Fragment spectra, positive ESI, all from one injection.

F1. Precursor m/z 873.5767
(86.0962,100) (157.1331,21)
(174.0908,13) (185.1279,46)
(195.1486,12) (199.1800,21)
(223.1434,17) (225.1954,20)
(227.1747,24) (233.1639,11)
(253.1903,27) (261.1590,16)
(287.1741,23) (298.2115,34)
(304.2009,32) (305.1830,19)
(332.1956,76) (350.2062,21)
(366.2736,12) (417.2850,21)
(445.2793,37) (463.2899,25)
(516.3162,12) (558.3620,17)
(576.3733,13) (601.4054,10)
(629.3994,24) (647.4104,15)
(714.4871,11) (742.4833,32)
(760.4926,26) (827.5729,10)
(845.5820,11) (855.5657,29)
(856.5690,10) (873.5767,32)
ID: Neutral losses: H2O to 855.5657, CO to 845.5820, CH2O2 to 827.5729. Low-mass fragments fit 157.1331 C8H17N2O+, 86.0962 C5H12N+. No confident formula. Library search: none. Elutes at 5.9 min.

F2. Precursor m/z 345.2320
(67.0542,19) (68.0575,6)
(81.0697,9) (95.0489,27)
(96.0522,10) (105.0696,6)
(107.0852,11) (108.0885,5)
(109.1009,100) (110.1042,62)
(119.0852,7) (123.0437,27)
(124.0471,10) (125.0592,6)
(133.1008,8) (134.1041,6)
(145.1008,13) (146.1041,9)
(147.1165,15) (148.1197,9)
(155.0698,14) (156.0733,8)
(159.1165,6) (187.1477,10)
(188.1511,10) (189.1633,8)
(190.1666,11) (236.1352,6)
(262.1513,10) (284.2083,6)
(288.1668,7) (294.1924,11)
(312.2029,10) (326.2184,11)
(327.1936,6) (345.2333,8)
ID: Low-mass fragments fit 159.1165 C12H15+, 147.1165 C11H15+, 145.1008 C11H13+, 133.1008 C10H13+, 125.0592 C7H9O2+, 123.0437 C7H7O2+, 119.0852 C9H11+, 109.1009 C8H13+, 107.0852 C8H11+, 105.0696 C8H9+, 95.0489 C6H7O+, 81.0697 C6H9+, 67.0542 C5H7+. No confident formula. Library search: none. Elutes at 5.7 min.

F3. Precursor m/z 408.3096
(67.0542,12)(C5H7+) (69.0698,12)(C5H9+)
(81.0697,33)(C6H9+) (85.0646,13)(C5H9O+)
(93.0696,16)(C7H9+) (95.0489,20)(C6H7O+)
(95.0853,31)(C7H11+) (105.0697,12)(C8H9+)
(107.0853,24)(C8H11+) (109.1009,38)(C8H13+)
(119.0852,25)(C9H11+) (121.0644,12)(C8H9O+)
(121.1009,22) (123.0437,35)(C7H7O2+)
(123.0801,20)(C8H11O+) (133.1009,19)(C10H13+)
(145.1007,19)(C11H13+) (147.1163,16)(C11H15+)
(155.0697,13)(C8H11O3+) (159.1162,14)(C12H15+)
(161.0957,12)(C11H13O+) (173.0957,12)(C12H13O+)
(175.1111,15)(C12H15O+) (189.1632,17)(C14H21+)
(203.1425,18)(C14H19O+) (209.1889,12)(C14H25O+)
(229.1583,13) (235.1312,13)
(267.1740,19) (295.2043,17)(C21H27O+)
(313.2151,53)(C21H29O2+) (329.2092,14)
(330.2134,14) (363.2518,100)(C22H35O4+)
(364.2548,15) (391.2619,44)
ID: Ion C24H42NO4+, likely [M+NH4]+ of C24H38O4; structure open. Elutes at 5.9 min.

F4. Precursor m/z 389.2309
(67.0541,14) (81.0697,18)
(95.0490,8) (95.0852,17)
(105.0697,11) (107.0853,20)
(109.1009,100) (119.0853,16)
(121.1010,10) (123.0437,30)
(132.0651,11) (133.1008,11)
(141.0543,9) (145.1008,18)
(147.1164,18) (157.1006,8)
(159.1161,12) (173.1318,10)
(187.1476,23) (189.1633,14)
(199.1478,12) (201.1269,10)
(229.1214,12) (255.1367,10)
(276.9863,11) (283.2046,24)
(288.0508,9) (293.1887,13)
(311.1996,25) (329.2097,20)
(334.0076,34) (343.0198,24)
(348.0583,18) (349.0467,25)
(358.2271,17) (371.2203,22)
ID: Neutral losses: H2O to 371.2203, C2H4O2 to 329.2097. Low-mass fragments fit 173.1318 C13H17+, 159.1161 C12H15+, 157.1006 C12H13+, 147.1164 C11H15+, 145.1008 C11H13+, 141.0543 C7H9O3+, 133.1008 C10H13+, 132.0651 C5H10NO3+, 123.0437 C7H7O2+, 119.0853 C9H11+, 109.1009 C8H13+, 107.0853 C8H11+, 105.0697 C8H9+, 95.0852 C7H11+, 95.0490 C6H7O+, 81.0697 C6H9+, 67.0541 C5H7+. No confident formula. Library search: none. Elutes at 5.9 min.

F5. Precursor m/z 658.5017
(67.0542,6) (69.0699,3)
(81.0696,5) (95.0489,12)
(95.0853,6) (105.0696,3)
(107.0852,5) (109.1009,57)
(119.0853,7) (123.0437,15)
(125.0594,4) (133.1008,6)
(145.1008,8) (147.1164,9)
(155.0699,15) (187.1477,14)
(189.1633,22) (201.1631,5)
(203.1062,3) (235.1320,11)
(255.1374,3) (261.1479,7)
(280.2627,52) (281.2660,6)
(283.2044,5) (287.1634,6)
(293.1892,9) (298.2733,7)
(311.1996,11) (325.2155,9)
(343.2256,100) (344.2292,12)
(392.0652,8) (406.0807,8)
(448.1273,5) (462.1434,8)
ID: Candidate ion formulas, none certain: C40H68NO6+ (85% of fragment height). Assuming C40H68NO6+: main product ions: 343.2256 C22H31O3+, 325.2155 C22H29O2+, 311.1996 C21H27O2+, 298.2733 C18H36NO2+, 293.1892 C21H25O+, 287.1634 C18H23O3+, 283.2044 C20H27O+, 280.2627 C18H34NO+, 261.1479 C16H21O3+, 235.1320 C14H19O3+, 201.1631 C15H21+, 189.1633 C14H21+, 187.1477 C14H19+, 155.0699 C8H11O3+, 147.1164 C11H15+, 145.1008 C11H13+, 133.1008 C10H13+, 125.0594 C7H9O2+, 123.0437 C7H7O2+, 119.0853 C9H11+, 109.1009 C8H13+, 107.0852 C8H11+, 95.0853 C7H11+, 95.0489 C6H7O+, 81.0696 C6H9+, 67.0542 C5H7+. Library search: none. Elutes at 5.8 min.

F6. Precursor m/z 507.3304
(57.0700,13)(C4H9+) (67.0542,31)(C5H7+)
(69.0698,37)(C5H9+) (83.0853,12)(C6H11+)
(85.0646,93)(C5H9O+) (93.0696,12)(C7H9+)
(95.0489,23)(C6H7O+) (95.0853,22)(C7H11+)
(107.0852,13)(C8H11+) (109.1011,12)(C8H13+)
(113.0594,66)(C6H9O2+) (121.1009,13)
(123.0800,12)(C8H11O+) (137.0594,19)(C8H9O2+)
(143.0699,11)(C7H11O3+) (145.1007,14)(C11H13+)
(151.0749,12)(C9H11O2+) (153.0541,18)(C8H9O3+)
(251.0903,17)(C13H15O5+) (265.1583,19)(C19H21O+)
(297.1839,56) (327.2306,52)(C22H31O2+)
(329.2106,24)(C21H29O3+) (336.0029,19)
(381.2410,18) (392.0651,100)
(393.0689,14) (407.2557,13)(C27H35O3+)
(421.2721,20)(C28H37O3+) (431.2782,24)(C26H39O5+)
(439.2824,60)(C28H39O4+) (448.1277,84)
(449.1304,16) (489.3254,62)
(490.3297,12) (507.3369,25)
ID: Ion C29H47O7+, likely [M+H]+ of C29H46O7; structure open. Elutes at 5.9 min.

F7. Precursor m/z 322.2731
(60.0445,12)(C2H6NO+) (61.0479,3)
(62.0601,100)(C2H8NO+) (67.0542,6)(C5H7+)
(69.0698,2) (79.0540,4)
(81.0697,10)(C6H9+) (83.0853,2)
(93.0697,5)(C7H9+) (95.0853,11)(C7H11+)
(107.0853,5)(C8H11+) (109.1009,5)(C8H13+)
(119.0852,2) (121.1009,7)
(123.1164,3) (131.0851,2)
(135.1164,4) (145.1007,3)
(147.1163,2) (149.1321,3)
(159.1162,2) (163.1113,3)
(163.1477,3) (164.1148,2)
(173.1318,2) (177.1634,4)(C13H21+)
(243.2101,6)(C18H27+) (261.2204,7)(C18H29O+)
(286.1518,2) (303.2976,3)
(304.1616,3) (304.2630,3)
(305.2448,3) (322.2732,23)(C20H36NO2+ (precursor))
ID: A weak lead: NAE 18:3, C20H35NO2, [M+H]+. Elutes at 5.9 min.

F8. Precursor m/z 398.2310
(81.0697,23)(C6H9+) (84.0442,54)(C4H6NO+)
(102.0547,38)(C4H8NO2+) (105.0696,44)(C8H9+)
(107.0853,18)(C8H11+) (119.0854,22)(C9H11+)
(135.0437,22)(C8H7O2+) (138.0547,19)(C7H8NO2+)
(152.0338,68)(C7H6NO3+) (159.1164,31)(C12H15+)
(161.1320,37)(C12H17+) (166.0859,41)(C9H12NO2+)
(170.0443,55)(C7H8NO4+) (173.1320,50)(C13H17+)
(177.0519,30) (187.1476,21)(C14H19+)
(188.0549,100) (190.0859,32)(C11H12NO2+)
(192.1015,22)(C11H14NO2+) (199.1476,23)(C15H19+)
(201.1633,35)(C15H21+) (210.1120,99)(C11H16NO3+)
(213.1633,20)(C16H21+) (225.1632,18)(C17H21+)
(227.1788,49)(C17H23+) (229.1945,97)(C17H25+)
(237.1632,24)(C18H21+) (245.1504,35)
(255.1737,23)(C18H23O+) (304.1534,61)(C17H22NO4+)
(326.2099,26)(C21H28NO2+) (336.1951,22)(C22H26NO2+)
(354.2052,32)(C22H28NO3+) (370.2367,99)(C23H32NO3+)
(380.2204,34)(C24H30NO3+) (398.2329,99)(C24H32NO4+ (precursor))
ID: Ion C24H32NO4+, likely [M+H]+ of C24H31NO4; structure open. Elutes at 5.9 min.
Chance of each structure for C24H31NO4 [M+H]+: Altercrasin E, CC=CC1C=C2C=CC3CC(C)CCC3C2(C)C(=O)C12C(=O)NC(C(C)O)C2=O: 0.10; CC=CC=CC1C=CC2CC(C)C=CC2C1(C)C(O)=C1C(=O)NC(C(C)O)C1=O (in silico): 0.10; something else: 0.80

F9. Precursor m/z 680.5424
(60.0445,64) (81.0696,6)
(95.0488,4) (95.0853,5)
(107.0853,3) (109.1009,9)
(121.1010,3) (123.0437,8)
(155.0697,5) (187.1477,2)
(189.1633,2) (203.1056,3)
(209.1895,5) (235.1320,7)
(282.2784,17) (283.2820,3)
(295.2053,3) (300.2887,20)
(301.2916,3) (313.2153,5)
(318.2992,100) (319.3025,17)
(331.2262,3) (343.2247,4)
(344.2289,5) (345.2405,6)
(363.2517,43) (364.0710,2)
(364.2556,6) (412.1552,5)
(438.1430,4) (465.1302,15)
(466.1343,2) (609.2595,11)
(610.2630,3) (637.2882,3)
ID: Low-mass fragments fit 155.0697 C8H11O3+, 123.0437 C7H7O2+, 109.1009 C8H13+, 81.0696 C6H9+, 60.0445 C2H6NO+. Candidate ion formulas, none certain: C40H74NO7+ (75% of fragment height). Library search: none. Elutes at 5.9 min.

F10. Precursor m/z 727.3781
(163.0358,1) (177.0539,2)
(177.0878,24) (179.1059,2)(C11H15O2+)
(207.0983,18) (208.1009,1)
(221.1142,2) (227.1399,1)
(229.1563,2)(C14H22NaO+) (261.1062,3)(C9H14N6NaO2+)
(280.2629,2)(C18H34NO+) (283.1535,2)(C15H23O5+)
(305.1322,3) (310.1477,7)(C11H21N5NaO4+)
(319.1525,3) (337.1583,40)
(338.1617,3) (349.1578,2)
(351.1734,1) (367.1876,10)
(368.1889,1) (369.1843,17)
(370.1855,2) (381.1839,9)
(383.2182,6) (392.0657,2)
(399.2123,2) (413.2105,16)
(414.2113,2) (448.1261,2)
(590.2707,2) (622.3007,4)(C23H41N11NaO8+)
(663.3312,1) (695.3524,6)(C26H48N12NaO9+)
(696.3548,2) (727.3790,100)(C27H52N12NaO10+ (precursor))
ID: Tentative composition C27H52N12NaO10+. Elutes at 5.8 min.
Chance of each structure for C27H52N12O10 [M+Na]+: COCN(COC)c1nc(N(COC)COC)nc(N(COC)CN(COC)c2nc(N(COC)COC)nc(N(COC)COC)n2)n1: 0.46; something else: 0.54

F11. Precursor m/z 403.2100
(81.0696,11)(C6H9+) (93.0696,8)(C7H9+)
(95.0488,16)(C6H7O+) (95.0853,31)(C7H11+)
(107.0852,11)(C8H11+) (119.0852,11)(C9H11+)
(121.1008,13) (123.0437,100)(C7H7O2+)
(133.1008,10)(C10H13+) (145.1008,17)(C11H13+)
(147.1163,14)(C11H15+) (159.1162,11)(C12H15+)
(173.1320,21)(C13H17+) (175.1112,10)(C12H15O+)
(175.1477,9)(C13H19+) (177.0517,43)
(185.1318,10)(C14H17+) (187.1474,9)(C14H19+)
(201.0905,28)(C13H13O2+) (201.1268,20)(C14H17O+)
(203.1062,11)(C13H15O2+) (203.1425,18)(C14H19O+)
(215.1424,10)(C15H19O+) (229.1216,8)(C15H17O2+)
(269.1535,11)(C18H21O2+) (269.1895,22)(C19H25O+)
(279.1735,21)(C20H23O+) (297.1838,47)(C20H25O2+)
(307.1679,17)(C21H23O2+) (325.1789,37)(C21H25O3+)
(343.1888,19)(C21H27O4+) (343.2245,21)
(357.2049,36)(C22H29O4+) (367.2234,20)
(385.1991,11)(C23H29O5+) (385.2354,8)
ID: Ion C23H31O6+, likely [M+H]+ of C23H30O6; structure open. Likely class: Prenol lipids. Elutes at 5.7 min.

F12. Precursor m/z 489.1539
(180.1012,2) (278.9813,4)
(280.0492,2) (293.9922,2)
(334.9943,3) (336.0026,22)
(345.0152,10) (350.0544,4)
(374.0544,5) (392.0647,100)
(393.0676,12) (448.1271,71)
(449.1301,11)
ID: No confident formula. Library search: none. Elutes at 5.7 min.

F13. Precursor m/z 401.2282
(60.0445,4) (81.0696,1)
(95.0853,1) (109.1008,1)
(128.0703,1) (146.0807,4)
(177.0517,3)(C8H10NaO3+) (191.0674,3)(C9H12NaO3+)
(246.1541,1) (247.1664,1)
(251.0882,7)(C11H16NaO5+) (280.2627,1)
(341.2074,45)(C20H30NaO3+) (342.2109,6)
(401.2284,100)(C22H34NaO5+ (precursor))
ID: Ion C22H34NaO5+, likely [M+Na]+ of C22H34O5; structure open. Likely class: Prenol lipids. Elutes at 5.9 min.

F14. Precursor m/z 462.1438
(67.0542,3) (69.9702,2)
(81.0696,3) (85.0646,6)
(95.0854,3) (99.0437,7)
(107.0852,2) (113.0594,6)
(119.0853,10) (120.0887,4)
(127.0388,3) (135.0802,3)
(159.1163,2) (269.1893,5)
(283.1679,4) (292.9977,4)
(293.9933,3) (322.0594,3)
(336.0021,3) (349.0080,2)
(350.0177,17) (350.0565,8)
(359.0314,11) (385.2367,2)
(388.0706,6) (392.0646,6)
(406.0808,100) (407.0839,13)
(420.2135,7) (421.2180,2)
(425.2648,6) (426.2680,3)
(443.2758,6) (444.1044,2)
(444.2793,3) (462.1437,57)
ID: Neutral losses: C4H8 to 406.0808. Low-mass fragments fit 119.0853 C9H11+, 113.0594 C6H9O2+, 99.0437 C5H7O2+, 85.0646 C5H9O+. No confident formula. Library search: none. Elutes at 5.9 min.

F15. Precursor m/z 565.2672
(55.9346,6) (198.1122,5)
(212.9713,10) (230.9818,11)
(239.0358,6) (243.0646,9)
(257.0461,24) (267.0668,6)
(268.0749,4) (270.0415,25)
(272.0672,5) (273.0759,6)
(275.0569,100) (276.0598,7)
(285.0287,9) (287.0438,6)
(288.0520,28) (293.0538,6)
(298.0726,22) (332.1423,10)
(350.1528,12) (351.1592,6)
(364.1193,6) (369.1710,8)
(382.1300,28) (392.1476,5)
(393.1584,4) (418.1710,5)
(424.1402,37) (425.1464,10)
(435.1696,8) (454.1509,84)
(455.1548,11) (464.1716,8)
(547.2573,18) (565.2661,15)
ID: Neutral losses: H2O to 547.2573. Candidate ion formulas, none certain: C27H41N4O7S+ (93% of fragment height). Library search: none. Elutes at 5.8 min.

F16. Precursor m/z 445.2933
(109.0645,3) (119.0853,4)
(121.0644,4) (123.0801,5)(C8H11O+)
(133.1008,3) (145.1007,3)
(161.1319,2) (171.1164,3)
(177.0880,3) (179.1061,3)
(201.1630,3) (203.1425,4)
(213.1267,3) (219.1738,6)(C15H23O+)
(229.1583,3) (276.9861,4)
(295.2045,5)(C21H27O+) (313.2151,23)(C21H29O2+)
(314.2180,3) (332.9996,4)
(334.0076,20) (341.2097,7)(C22H29O3+)
(343.0201,9) (348.0598,4)
(351.2304,3) (367.2619,2)
(372.0595,5) (381.2778,3)
(390.0699,85) (391.2617,15)(C27H35O2+)
(392.2656,3) (409.2722,100)(C27H37O3+)
(410.2756,19) (427.2824,22)(C27H39O4+)
(428.2864,4) (445.2933,35)(C27H41O5+ (precursor))
ID: Ion C27H41O5+, likely [M+H]+ of C27H40O5; structure open. Elutes at 5.8 min.

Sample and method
Organism or sample type: Alternaria
Mass spectrometer: Q Exactive
This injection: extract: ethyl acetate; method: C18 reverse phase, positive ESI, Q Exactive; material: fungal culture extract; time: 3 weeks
Dataset: Chemical and Genetic Fungal Diversity
